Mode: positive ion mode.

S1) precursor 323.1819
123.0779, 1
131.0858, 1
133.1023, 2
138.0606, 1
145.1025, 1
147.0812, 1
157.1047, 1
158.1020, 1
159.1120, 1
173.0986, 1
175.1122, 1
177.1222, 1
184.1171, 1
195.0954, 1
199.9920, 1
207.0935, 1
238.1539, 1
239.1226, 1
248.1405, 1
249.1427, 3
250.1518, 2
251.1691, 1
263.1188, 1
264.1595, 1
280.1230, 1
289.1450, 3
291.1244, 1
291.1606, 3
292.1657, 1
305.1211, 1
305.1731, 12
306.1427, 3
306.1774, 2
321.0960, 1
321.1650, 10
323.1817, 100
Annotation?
Mass differences fit H2O to 305.1731. Low-mass fragments fit 131.0858 C10H11+. Tentative formulas, best first: C13H27N2O7+, score 0.30; C16H28NaO5+, score 0.09. tR 232 s.

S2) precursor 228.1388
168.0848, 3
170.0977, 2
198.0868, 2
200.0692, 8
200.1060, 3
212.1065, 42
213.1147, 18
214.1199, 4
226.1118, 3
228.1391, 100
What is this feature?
Tentative formulas, best first: C15H18NO+, score 0.93. If right, neutral C15H17NO, [M+H]+. If C15H18NO+: fragments: 212.1065 C14H14NO+, 200.1060 C13H14NO+, 170.0977 C12H12N+. tR 252 s.

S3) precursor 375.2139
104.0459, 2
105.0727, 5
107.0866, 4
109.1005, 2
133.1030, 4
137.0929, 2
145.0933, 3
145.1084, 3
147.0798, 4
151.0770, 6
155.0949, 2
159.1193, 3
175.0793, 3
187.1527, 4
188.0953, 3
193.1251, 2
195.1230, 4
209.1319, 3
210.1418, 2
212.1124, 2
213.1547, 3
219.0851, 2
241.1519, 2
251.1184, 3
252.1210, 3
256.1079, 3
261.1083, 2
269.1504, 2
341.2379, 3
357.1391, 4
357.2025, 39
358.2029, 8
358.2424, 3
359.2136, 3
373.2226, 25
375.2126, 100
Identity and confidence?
Best ion formula, uncertain: C20H32NaO5+. tR 270 s.

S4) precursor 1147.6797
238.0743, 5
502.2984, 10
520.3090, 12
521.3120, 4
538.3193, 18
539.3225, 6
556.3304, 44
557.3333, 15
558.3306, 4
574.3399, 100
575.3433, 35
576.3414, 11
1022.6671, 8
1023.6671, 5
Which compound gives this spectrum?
Composition C58H103N2O16S2+; not identified further. Much of the strong signal is not assigned to this ion. tR 260 s.

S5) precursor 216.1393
117.0692, 4 C9H9+ loss of C5H9NO
128.0491, 5 C9H6N+ loss of C5H12O
130.0613, 4
146.0466, 5
155.0697, 7
156.0811, 31 C11H10N+ loss of C3H8O
157.0838, 15
158.0594, 6 C10H8NO+ loss of C4H10
158.0899, 5
159.0658, 5
168.0824, 9
170.0960, 100 C12H12N+ loss of C2H6O
171.1032, 75
172.0822, 7
172.1075, 6
174.0940, 18
175.0668, 6
184.1113, 51 C13H14N+ loss of CH4O
185.1142, 9
186.0915, 6 C12H12NO+ loss of C2H6
198.0964, 9
198.1288, 20 C14H16N+ loss of H2O
199.0965, 7
199.1313, 6
214.1243, 13
216.1389, 94 C14H18NO+ (precursor)
Best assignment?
Best ion formula, uncertain: C14H18NO+. Confidence 0.59. tR 266 s.
Chance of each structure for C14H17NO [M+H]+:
0.10 2-(1,2,3,4-tetrahydrocarbazol-9-yl)ethanol, OCCn1c2c(c3ccccc31)CCCC2
0.90 something else

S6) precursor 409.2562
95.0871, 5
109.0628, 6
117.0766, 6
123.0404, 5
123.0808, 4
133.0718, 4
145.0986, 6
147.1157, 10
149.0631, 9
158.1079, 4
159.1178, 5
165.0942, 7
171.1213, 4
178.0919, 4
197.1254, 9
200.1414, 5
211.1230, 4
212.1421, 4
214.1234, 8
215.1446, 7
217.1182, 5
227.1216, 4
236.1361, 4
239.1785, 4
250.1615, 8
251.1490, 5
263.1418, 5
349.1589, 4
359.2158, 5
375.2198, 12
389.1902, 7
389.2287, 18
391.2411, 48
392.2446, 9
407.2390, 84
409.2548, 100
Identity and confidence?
Composition C21H38NaO6+; not identified further. This scan alone may not settle the call. tR 256 s.

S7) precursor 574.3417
126.0229, 86 C2H8NO3S+
145.1005, 36 C11H13+
159.1208, 34 C9H19S+
173.1307, 20 C13H17+
185.1334, 19 C14H17+
187.1139, 21 C10H19OS+
197.1307, 20 C15H17+
208.0623, 19 C7H14NO4S+
209.1313, 55 C16H17+
220.0663, 61
223.1510, 19 C14H23S+
225.1655, 33
238.0710, 71 C11H12NO5+
239.1748, 20
248.0925, 50
249.1591, 23
250.1120, 60 C10H20NO4S+
251.1759, 48
253.1971, 81
254.2013, 26
255.2044, 49
267.1764, 21
269.1884, 25 C19H25O+
271.2047, 37 C19H27O+
295.2095, 22
323.1716, 20 C14H27O8+
349.2805, 23
377.2800, 61 C27H37O+
378.2854, 25
393.2778, 26
395.2934, 45
500.2814, 25
502.2955, 100 C29H44NO4S+ loss of H8O4
503.2945, 38
518.2856, 19
520.3084, 35 C29H46NO5S+ loss of 3 H2O
Identity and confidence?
Likely CC(CCC(O)C(C)C(=O)NCCS(=O)(=O)O)C1CCC2C3C(O)CC4CC(O)CCC4(C)C3CC(O)C12C or a close isomer (C29H51NO8S, [M+H]+). Likely class: Steroids and steroid derivatives. Confidence 0.84. tR 235 s.

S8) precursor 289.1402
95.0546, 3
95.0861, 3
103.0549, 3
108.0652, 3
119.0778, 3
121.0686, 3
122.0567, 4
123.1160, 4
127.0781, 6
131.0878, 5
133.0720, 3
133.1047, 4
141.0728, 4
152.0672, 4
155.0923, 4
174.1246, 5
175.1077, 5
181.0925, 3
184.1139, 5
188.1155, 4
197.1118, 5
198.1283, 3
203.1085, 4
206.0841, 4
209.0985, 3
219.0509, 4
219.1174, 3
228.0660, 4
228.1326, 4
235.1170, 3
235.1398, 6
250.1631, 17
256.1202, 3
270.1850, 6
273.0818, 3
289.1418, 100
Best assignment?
Low-mass fragments fit 108.0652 C3H10NO3+, 103.0549 C8H7+, 95.0861 C7H11+. tR 220 s.

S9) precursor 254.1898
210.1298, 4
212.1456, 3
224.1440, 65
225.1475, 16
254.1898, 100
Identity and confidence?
Tentative formulas, best first: C18H24N+, score 0.81. If right, neutral C18H23N, [M+H]+. tR 221 s.

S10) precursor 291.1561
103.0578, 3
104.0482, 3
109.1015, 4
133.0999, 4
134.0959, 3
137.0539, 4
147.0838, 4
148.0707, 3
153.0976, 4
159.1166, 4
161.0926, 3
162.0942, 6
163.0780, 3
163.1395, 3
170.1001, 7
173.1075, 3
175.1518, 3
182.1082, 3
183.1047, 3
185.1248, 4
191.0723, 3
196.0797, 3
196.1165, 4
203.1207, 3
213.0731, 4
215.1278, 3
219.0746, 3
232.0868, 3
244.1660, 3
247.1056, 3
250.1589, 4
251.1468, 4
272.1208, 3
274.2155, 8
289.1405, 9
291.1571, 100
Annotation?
Low-mass fragments fit 159.1166 C12H15+, 109.1015 C8H13+. tR 243 s.

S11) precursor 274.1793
106.0700, 5
107.0869, 5 C8H11+
121.0673, 5
135.1190, 7
149.0597, 14 C9H9O2+
158.0982, 6
170.0940, 10
172.0772, 9
184.0798, 8
184.1121, 23 C13H14N+ loss of C4H10O2
185.1180, 5
186.1284, 21 C13H16N+ loss of C4H8O2
187.1334, 6
198.0894, 17
198.1282, 6 C14H16N+ loss of C3H8O2
199.0978, 5
199.1340, 12
200.1384, 14
212.1068, 17 C14H14NO+ loss of C3H10O
213.1199, 4
214.1203, 6 C14H16NO+ loss of C3H8O
226.1195, 10
227.1311, 6
228.1741, 100 C16H22N+ loss of CH2O2
229.1766, 19
256.1693, 37 C17H22NO+ loss of H2O
257.1669, 9
What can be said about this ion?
C17H24NO2+; most likely C17H23NO2 as [M+H]+. No structure assigned. Confidence 0.80. tR 268 s.

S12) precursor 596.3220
148.0036, 100
159.1141, 9
194.1160, 8
200.1463, 7 C11H22NS+
250.1525, 12
281.1795, 7 C13H29O4S+
367.1798, 7 C16H31O7S+
379.2129, 7
415.2750, 9
417.2827, 8
435.2886, 7
451.2945, 23
452.2975, 12
469.2912, 39
470.2895, 15
471.2979, 18
472.3124, 8 C25H46NO5S+
524.2789, 38
525.2482, 8 C25H42NaO8S+ loss of C4H9N
525.2830, 11
542.2926, 9
543.2826, 10
558.2975, 10
559.2732, 8
560.2785, 9
560.3223, 9
576.2927, 17
577.3142, 18
578.2789, 8
578.3181, 11
579.2775, 10
579.3156, 12
593.3065, 17
594.2732, 15
594.3153, 13
596.3195, 15 C29H51NNaO8S+ (precursor)
Best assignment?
Best ion formula, uncertain: C29H51NNaO8S+. Likely class: Steroids and steroid derivatives. Confidence 0.73. tR 251 s.

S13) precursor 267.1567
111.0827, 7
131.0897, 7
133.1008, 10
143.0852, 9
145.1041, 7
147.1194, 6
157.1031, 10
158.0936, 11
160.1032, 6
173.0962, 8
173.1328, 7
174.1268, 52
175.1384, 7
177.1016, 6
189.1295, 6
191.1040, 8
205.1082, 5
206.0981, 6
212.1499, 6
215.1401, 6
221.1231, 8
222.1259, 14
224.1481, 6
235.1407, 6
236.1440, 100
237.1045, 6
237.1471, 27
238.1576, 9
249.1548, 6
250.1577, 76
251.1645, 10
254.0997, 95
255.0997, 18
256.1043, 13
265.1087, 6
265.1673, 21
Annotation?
Unknown. tR 255 s.

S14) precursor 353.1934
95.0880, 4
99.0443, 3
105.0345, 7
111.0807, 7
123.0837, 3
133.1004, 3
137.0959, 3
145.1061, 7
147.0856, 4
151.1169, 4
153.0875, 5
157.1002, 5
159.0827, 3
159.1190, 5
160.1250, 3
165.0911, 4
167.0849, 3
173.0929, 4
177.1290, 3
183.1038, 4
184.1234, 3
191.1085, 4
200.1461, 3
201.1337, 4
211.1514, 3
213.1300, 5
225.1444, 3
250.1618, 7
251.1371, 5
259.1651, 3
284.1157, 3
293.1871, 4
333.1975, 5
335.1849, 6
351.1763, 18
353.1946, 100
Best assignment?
Mass differences fit H2O to 335.1849. tR 227 s.

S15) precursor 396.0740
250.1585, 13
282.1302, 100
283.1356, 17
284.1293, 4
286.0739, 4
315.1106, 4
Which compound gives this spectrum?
Tentative formulas, best first: C12H23NNaO8S2+, score 0.24. tR 226 s.

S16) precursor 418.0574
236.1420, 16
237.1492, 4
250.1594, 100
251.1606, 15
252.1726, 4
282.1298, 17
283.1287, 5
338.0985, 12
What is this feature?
Mass differences fit SO3 to 338.0985. Tentative formulas, best first: C19H21BrN3OS+, score 0.25. tR 241 s.

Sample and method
Source given for the study: animalia
Acquired on: maXis
Preparation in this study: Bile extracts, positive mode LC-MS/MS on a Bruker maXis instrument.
Material: bile
Method: positive mode LC-MS/MS, maXis
Study: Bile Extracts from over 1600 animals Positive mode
Keywords: Bile Acids, Animals, Bile Salts
